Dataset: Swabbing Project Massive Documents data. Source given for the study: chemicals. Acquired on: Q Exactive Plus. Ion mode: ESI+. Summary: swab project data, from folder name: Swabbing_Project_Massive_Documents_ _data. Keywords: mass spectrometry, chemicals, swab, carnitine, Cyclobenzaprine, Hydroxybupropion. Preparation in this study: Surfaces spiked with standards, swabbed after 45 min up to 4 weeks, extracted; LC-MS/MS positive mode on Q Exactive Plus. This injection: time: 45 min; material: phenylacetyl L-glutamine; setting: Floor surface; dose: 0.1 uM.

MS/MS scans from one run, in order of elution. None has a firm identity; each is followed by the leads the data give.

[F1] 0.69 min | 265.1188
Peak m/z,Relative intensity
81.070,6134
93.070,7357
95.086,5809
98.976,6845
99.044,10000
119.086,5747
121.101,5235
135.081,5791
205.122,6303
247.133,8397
The ion is C13H17N2O4+. A better scan would help confirm this. (p = 0.91)

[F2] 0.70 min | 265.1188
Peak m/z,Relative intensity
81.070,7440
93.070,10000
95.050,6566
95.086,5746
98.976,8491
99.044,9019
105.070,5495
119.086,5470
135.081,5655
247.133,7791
The ion is C13H17N2O4+. A better scan would help confirm this. (p = 0.91)

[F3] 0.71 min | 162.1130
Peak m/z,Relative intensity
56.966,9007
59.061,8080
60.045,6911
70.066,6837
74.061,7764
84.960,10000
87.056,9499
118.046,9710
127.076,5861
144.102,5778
Neutral losses: H2O to 144.102, H2O + NH3 to 127.076. Peaks explained: 127.076 C7H11O2+, 74.061 C3H8NO+, 70.066 C4H8N+, 60.045 C2H6NO+. Best ion formula, uncertain: C7H16NO3+.

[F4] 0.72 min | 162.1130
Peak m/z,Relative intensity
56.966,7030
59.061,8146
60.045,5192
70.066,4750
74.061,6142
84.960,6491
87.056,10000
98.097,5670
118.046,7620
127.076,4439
Neutral losses: H2O + NH3 to 127.076, CH2O2 + H2O to 98.097. Best ion formula, uncertain: C7H16NO3+.

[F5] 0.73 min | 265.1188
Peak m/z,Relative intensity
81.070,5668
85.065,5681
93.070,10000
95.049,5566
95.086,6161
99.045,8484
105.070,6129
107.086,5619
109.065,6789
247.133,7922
The ion is C13H17N2O4+. A better scan would help confirm this. (p = 0.91)

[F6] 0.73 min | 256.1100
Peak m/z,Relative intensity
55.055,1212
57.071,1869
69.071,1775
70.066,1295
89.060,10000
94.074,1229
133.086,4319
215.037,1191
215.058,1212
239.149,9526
Probably not a sample metabolite as such: iron adduct ion, FeC10H25O2Na+. A better scan would help confirm this. (p = 0.77)

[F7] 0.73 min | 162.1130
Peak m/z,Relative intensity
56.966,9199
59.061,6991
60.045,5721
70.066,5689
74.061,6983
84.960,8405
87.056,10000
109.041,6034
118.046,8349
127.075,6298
Neutral losses: H2O + NH3 to 127.075. Best ion formula, uncertain: C7H16NO3+.

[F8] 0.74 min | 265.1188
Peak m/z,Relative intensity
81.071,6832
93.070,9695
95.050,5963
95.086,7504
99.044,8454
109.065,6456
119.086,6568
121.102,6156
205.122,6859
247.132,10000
The ion is C13H17N2O4+. A better scan would help confirm this. (p = 0.91)

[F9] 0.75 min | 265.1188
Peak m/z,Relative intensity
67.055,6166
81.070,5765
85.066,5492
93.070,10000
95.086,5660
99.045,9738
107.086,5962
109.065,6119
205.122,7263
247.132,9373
The ion is C13H17N2O4+. A better scan would help confirm this. (p = 0.93)

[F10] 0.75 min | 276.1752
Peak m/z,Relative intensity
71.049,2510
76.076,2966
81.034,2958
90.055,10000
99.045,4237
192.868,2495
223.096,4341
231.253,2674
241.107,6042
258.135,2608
Low-mass fragments fit 99.045 C5H7O2+, 90.055 C3H8NO2+, 76.076 C3H10NO+.

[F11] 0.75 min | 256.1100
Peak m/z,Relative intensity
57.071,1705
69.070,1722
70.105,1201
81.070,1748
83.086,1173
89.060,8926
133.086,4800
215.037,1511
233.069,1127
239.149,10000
Probably not a sample metabolite as such: iron adduct ion, FeC10H25O2Na+. A better scan would help confirm this. (p = 0.77)

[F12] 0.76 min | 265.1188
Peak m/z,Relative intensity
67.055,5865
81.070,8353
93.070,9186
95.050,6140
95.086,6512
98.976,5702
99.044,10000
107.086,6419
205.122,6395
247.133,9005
The ion is C13H17N2O4+. A better scan would help confirm this. (p = 0.93)

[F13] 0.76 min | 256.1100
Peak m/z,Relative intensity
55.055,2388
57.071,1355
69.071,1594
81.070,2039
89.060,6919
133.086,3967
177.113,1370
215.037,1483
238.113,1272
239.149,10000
Probably not a sample metabolite as such: iron adduct ion, FeC10H25O2Na+. A better scan would help confirm this. (p = 0.79)

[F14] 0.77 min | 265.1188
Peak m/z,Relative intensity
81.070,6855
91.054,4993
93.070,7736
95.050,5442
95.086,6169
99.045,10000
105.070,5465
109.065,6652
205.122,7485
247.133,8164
The ion is C13H17N2O4+. A better scan would help confirm this. (p = 0.93)

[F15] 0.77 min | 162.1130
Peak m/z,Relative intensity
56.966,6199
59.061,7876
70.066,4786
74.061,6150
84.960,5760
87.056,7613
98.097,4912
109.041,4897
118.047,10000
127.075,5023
Neutral losses: H2O + NH3 to 127.075, CH2O2 + H2O to 98.097. Fragments: 127.075 C7H11O2+, 74.061 C3H8NO+. Best ion formula, uncertain: C7H16NO3+.

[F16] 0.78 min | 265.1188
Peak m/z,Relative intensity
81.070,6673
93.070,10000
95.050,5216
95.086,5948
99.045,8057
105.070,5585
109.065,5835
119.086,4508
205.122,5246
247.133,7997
The ion is C13H17N2O4+. A better scan would help confirm this. (p = 0.93)

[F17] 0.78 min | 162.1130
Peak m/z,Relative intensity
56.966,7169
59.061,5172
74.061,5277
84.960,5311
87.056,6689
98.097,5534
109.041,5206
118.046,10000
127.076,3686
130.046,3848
Neutral losses: H2O + NH3 to 127.076, CH2O2 + H2O to 98.097. Main product ions: 127.076 C7H11O2+, 98.097 C6H12N+, 74.061 C3H8NO+. The ion is C7H16NO3+.

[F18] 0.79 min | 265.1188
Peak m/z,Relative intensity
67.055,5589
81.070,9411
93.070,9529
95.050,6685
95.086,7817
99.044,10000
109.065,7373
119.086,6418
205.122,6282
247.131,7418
The ion is C13H17N2O4+. A better scan would help confirm this. (p = 0.93)

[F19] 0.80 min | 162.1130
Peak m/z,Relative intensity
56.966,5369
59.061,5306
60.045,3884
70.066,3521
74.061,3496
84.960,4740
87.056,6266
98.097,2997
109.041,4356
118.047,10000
Neutral losses: CH2O2 + H2O to 98.097. Best ion formula, uncertain: C7H16NO3+.

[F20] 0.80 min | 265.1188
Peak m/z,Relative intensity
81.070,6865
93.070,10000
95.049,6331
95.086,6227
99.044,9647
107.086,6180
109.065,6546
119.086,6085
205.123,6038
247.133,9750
Best ion formula, uncertain: C13H17N2O4+. A better scan would help confirm this. (p = 0.85)

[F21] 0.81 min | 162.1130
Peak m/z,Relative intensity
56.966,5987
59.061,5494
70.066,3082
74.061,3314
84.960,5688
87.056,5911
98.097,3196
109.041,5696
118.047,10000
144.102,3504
Neutral losses: H2O to 144.102, CH2O2 + H2O to 98.097. Peaks explained: 144.102 C7H14NO2+, 98.097 C6H12N+, 74.061 C3H8NO+. Best ion formula, uncertain: C7H16NO3+.

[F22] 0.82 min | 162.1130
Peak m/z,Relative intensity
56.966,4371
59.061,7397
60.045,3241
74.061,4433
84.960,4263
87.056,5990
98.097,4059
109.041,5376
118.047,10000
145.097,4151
Neutral losses: CH2O2 + H2O to 98.097. Best ion formula, uncertain: C7H16NO3+.

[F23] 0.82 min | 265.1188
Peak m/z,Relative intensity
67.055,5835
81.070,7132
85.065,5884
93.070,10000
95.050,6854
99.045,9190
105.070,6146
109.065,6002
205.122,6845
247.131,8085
Likely Phenylacetylglutamine, NC(=O)CCC(NC(=O)Cc1ccccc1)C(=O)O (C13H16N2O4, [M+H]+). A better scan would help confirm this. (p = 0.75).
Ranked candidates for C13H16N2O4 [M+H]+: Phenylacetylglutamine, NC(=O)CCC(NC(=O)Cc1ccccc1)C(=O)O: 0.75; NC(=O)CCC(NC(=O)C=CC1C=CC=C1)C(=O)O (in silico): 0.03; not listed: 0.22

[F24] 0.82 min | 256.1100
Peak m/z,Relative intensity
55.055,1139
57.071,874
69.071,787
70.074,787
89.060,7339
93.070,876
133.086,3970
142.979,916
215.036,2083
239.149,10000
Probably not a sample metabolite as such: iron adduct ion, FeC10H25O2Na+. A better scan would help confirm this. (p = 0.80)

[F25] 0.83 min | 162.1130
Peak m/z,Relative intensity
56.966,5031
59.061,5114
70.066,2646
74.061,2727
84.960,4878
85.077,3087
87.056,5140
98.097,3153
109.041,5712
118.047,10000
Neutral losses: CH2O2 + H2O to 98.097. Main product ions: 98.097 C6H12N+, 74.061 C3H8NO+, 70.066 C4H8N+. Best ion formula, uncertain: C7H16NO3+.

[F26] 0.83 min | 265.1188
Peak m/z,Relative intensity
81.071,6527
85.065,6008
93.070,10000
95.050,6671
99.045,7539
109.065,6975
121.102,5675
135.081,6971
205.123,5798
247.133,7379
Likely Phenylacetylglutamine, NC(=O)CCC(NC(=O)Cc1ccccc1)C(=O)O (C13H16N2O4, [M+H]+). A better scan would help confirm this. (p = 0.75).
Ranked candidates for C13H16N2O4 [M+H]+: Phenylacetylglutamine, NC(=O)CCC(NC(=O)Cc1ccccc1)C(=O)O: 0.75; NC(=O)CCC(NC(=O)C=CC1C=CC=C1)C(=O)O (in silico): 0.03; not listed: 0.22

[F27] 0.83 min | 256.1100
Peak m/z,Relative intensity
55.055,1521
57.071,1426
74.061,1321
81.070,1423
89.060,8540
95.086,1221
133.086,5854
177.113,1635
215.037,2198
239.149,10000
Probably not a sample metabolite as such: iron adduct ion, FeC10H25O2Na+. A better scan would help confirm this. (p = 0.81)

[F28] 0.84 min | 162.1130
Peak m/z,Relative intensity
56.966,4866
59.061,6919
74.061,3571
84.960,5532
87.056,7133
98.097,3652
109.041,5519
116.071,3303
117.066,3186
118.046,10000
Neutral losses: C2H6O to 116.071, CH2O2 + H2O to 98.097. Peaks explained: 116.071 C5H10NO2+, 98.097 C6H12N+, 74.061 C3H8NO+. Best ion formula, uncertain: C7H16NO3+.

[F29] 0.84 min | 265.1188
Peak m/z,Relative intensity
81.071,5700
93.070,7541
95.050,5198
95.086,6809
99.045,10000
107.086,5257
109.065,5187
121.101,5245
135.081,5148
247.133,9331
Likely Phenylacetylglutamine, NC(=O)CCC(NC(=O)Cc1ccccc1)C(=O)O (C13H16N2O4, [M+H]+). A better scan would help confirm this. (p = 0.75).
Ranked candidates for C13H16N2O4 [M+H]+: Phenylacetylglutamine, NC(=O)CCC(NC(=O)Cc1ccccc1)C(=O)O: 0.75; NC(=O)CCC(NC(=O)C=CC1C=CC=C1)C(=O)O (in silico): 0.03; not listed: 0.22

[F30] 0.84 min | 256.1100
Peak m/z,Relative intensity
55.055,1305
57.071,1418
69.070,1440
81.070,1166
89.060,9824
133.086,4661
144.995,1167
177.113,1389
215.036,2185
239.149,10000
Probably not a sample metabolite as such: iron adduct ion, FeC10H25O2Na+. A better scan would help confirm this. (p = 0.81)

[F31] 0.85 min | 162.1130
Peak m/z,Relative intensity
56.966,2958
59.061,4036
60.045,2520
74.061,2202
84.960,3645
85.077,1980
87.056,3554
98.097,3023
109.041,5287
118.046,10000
Neutral losses: CH2O2 + H2O to 98.097. Assigned ions: 98.097 C6H12N+, 60.045 C2H6NO+. Best ion formula, uncertain: C7H16NO3+.

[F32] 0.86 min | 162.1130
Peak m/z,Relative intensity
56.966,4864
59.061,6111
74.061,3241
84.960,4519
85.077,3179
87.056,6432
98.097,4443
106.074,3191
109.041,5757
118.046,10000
Neutral losses: CH2O2 + H2O to 98.097. Assigned ions: 98.097 C6H12N+, 74.061 C3H8NO+. Best ion formula, uncertain: C7H16NO3+.

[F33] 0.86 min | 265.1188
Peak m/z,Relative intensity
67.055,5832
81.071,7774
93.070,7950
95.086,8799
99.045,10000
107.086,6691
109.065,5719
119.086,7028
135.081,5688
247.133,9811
Likely Phenylacetylglutamine, NC(=O)CCC(NC(=O)Cc1ccccc1)C(=O)O (C13H16N2O4, [M+H]+). A better scan would help confirm this. (p = 0.74).
Ranked candidates for C13H16N2O4 [M+H]+: Phenylacetylglutamine, NC(=O)CCC(NC(=O)Cc1ccccc1)C(=O)O: 0.74; not listed: 0.26

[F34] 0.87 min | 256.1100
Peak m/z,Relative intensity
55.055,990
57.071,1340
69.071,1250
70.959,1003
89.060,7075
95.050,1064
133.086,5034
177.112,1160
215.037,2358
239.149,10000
Probably not a sample metabolite as such: iron adduct ion, FeC10H25O2Na+. A better scan would help confirm this. (p = 0.81)
